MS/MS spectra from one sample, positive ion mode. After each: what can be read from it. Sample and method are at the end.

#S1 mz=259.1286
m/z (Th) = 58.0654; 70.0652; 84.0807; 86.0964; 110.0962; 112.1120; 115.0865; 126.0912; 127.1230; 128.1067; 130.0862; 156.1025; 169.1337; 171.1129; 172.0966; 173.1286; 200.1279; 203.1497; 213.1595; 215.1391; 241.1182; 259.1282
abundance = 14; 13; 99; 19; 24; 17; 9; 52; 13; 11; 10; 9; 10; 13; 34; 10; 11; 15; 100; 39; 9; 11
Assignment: Ion C11H19N2O5+, likely [M+H]+ of C11H18N2O5; structure open. Likely class: Carboxylic acids and derivatives. Confidence 0.90. RT = 6.9 min.
Fragment ions: 58.0654 = C3H8N+; 70.0652 = C4H8N+; 84.0807 = C5H10N+; 86.0964 = C5H12N+; 110.0962 = C7H12N+; 112.1120 = C7H14N+; 115.0865 = C5H11N2O+; 126.0912 = C7H12NO+; 127.1230 = C7H15N2+; 128.1067 = C7H14NO+; 130.0862 = C6H12NO2+; 156.1025 = C8H14NO2+; 169.1337 = C9H17N2O+; 171.1129 = C8H15N2O2+; 172.0966 = C8H14NO3+; 173.1286 = C8H17N2O2+; 200.1279 = C10H18NO3+; 215.1391 = C10H19N2O3+; 241.1182 = C11H17N2O4+; 259.1282 = C11H19N2O5+ (precursor)

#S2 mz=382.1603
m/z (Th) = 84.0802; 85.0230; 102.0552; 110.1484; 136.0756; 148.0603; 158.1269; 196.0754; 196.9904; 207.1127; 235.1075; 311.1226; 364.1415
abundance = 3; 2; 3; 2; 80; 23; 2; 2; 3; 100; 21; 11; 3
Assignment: Tentatively Tyr-Ala-Glu, CC(NC(=O)C(N)Cc1ccc(O)cc1)C(=O)NC(CCC(=O)O)C(=O)O or a related isomer (C17H23N3O7, [M+H]+). Confidence 0.52. RT = 6.9 min.
Candidates for C17H23N3O7 [M+H]+, with the chance of each: Tyr-Ala-Glu, CC(NC(=O)C(N)Cc1ccc(O)cc1)C(=O)NC(CCC(=O)O)C(=O)O 52%; other 48%
Fragment ions: 136.0756 = C8H10NO+; 148.0603 = C5H10NO4+; 207.1127 = C11H15N2O2+; 235.1075 = C12H15N2O3+; 311.1226 = C14H19N2O6+

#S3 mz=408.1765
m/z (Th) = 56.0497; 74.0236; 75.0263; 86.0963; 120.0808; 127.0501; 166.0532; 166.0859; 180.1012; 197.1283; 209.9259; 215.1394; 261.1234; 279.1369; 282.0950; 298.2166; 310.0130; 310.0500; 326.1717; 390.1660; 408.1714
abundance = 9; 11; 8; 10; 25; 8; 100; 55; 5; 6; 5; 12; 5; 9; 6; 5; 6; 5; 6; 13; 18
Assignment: Mass differences fit H2O to 390.1660. By mass alone: 127.0501 C5H7N2O2+, 120.0808 C8H10N+, 86.0963 C5H12N+, 74.0236 C2H4NO2+, 56.0497 C3H6N+. Possible markers: 120.0808 (phenylalanine immonium). RT = 7.2 min

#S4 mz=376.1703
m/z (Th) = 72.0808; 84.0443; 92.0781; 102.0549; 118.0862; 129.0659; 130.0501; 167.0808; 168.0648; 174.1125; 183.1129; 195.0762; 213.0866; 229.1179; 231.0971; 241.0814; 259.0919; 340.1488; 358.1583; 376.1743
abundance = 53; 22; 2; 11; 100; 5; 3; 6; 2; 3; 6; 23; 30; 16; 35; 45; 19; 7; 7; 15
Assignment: Tentatively Glu-Glu-Val, CC(C)C(NC(=O)C(CCC(=O)O)NC(=O)C(N)CCC(=O)O)C(=O)O or a related isomer (C15H25N3O8, [M+H]+). Likely class: Polypeptides. Confidence 0.58. RT = 7.2 min.
Candidates for C15H25N3O8 [M+H]+, with the chance of each: Glu-Glu-Val, CC(C)C(NC(=O)C(CCC(=O)O)NC(=O)C(N)CCC(=O)O)C(=O)O 58%; other 42%
Fragment ions: 72.0808 = C4H10N+; 84.0443 = C4H6NO+; 102.0549 = C4H8NO2+; 118.0862 = C5H12NO2+; 129.0659 = C5H9N2O2+; 167.0808 = C8H11N2O2+; 183.1129 = C9H15N2O2+; 195.0762 = C9H11N2O3+; 213.0866 = C9H13N2O4+; 229.1179 = C10H17N2O4+; 231.0971 = C9H15N2O5+; 241.0814 = C10H13N2O5+; 259.0919 = C10H15N2O6+; 376.1743 = C15H26N3O8+ (precursor)

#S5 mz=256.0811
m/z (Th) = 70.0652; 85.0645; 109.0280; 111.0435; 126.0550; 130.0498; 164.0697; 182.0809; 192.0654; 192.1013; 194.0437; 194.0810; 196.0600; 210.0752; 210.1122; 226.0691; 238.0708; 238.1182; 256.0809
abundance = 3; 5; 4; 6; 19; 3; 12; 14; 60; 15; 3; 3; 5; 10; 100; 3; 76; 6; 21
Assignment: Ion C11H14NO6+, likely [M+H]+ of C11H13NO6; structure open. Confidence 0.89. RT = 7.3 min.
Candidates for C11H13NO6 [M+H]+, with the chance of each: 2-(3,4-dimethyl-2,5-dioxopyrrol-1-yl)pentanedioic acid, CC1=C(C)C(=O)N(C(CCC(=O)O)C(=O)O)C1=O 10%; other 90%
Fragment ions: 85.0645 = C5H9O+; 111.0435 = C6H7O2+; 126.0550 = C6H8NO2+; 164.0697 = C9H10NO2+; 182.0809 = C9H12NO3+; 192.0654 = C10H10NO3+; 196.0600 = C9H10NO4+; 210.0752 = C10H12NO4+; 238.0708 = C11H12NO5+; 256.0809 = C11H14NO6+ (precursor)

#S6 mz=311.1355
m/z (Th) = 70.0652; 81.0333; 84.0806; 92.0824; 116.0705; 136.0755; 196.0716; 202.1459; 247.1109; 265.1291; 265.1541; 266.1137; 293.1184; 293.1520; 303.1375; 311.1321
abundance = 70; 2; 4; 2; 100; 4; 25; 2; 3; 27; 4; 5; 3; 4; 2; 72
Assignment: Formula candidates: C13H19N4O5+, score 0.21. Mass differences fit CH2O2 to 265.1291. By mass alone: 116.0705 C5H10NO2+, 70.0652 C4H8N+. Possible markers: 70.0652 (proline immonium). RT = 7.4 min

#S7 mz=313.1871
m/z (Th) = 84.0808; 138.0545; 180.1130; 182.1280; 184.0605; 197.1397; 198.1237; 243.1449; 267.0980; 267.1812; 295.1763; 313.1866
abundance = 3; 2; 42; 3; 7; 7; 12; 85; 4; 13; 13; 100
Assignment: Ion C14H25N4O4+, likely [M+H]+ of C14H24N4O4; structure open. Likely class: Carboxylic acids and derivatives. Confidence 0.73. RT = 7.4 min.
Fragment ions: 180.1130 = C9H14N3O+; 184.0605 = C8H10NO4+; 197.1397 = C9H17N4O+; 198.1237 = C9H16N3O2+; 243.1449 = C10H19N4O3+; 267.1812 = C13H23N4O2+; 295.1763 = C14H23N4O3+; 313.1866 = C14H25N4O4+ (precursor)

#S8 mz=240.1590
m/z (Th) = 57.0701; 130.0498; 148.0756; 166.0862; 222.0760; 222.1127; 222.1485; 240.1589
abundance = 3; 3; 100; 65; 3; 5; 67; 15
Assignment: C13H21NO3, seen as [M+H]+; assigned to Salbutamol, CC(C)(C)NCC(O)c1ccc(O)c(CO)c1. Likely class: Benzene and substituted derivatives. Confidence 0.92. RT = 7.5 min.
Candidates for C13H21NO3 [M+H]+, with the chance of each: Salbutamol, CC(C)(C)NCC(O)c1ccc(O)c(CO)c1 92%; other 8%
Fragment ions: 166.0862 = C9H12NO2+; 222.1485 = C13H20NO2+; 240.1589 = C13H22NO3+ (precursor)

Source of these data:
Organism or sample type: Homo sapiens
Preparation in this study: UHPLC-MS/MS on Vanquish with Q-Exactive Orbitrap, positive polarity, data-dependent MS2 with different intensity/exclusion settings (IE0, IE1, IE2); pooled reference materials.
Method: LC-MS/MS positive, data-dependent MS2 setting IE0
Material: stool
Extract: wet
Treatment: omnivore diet
Project: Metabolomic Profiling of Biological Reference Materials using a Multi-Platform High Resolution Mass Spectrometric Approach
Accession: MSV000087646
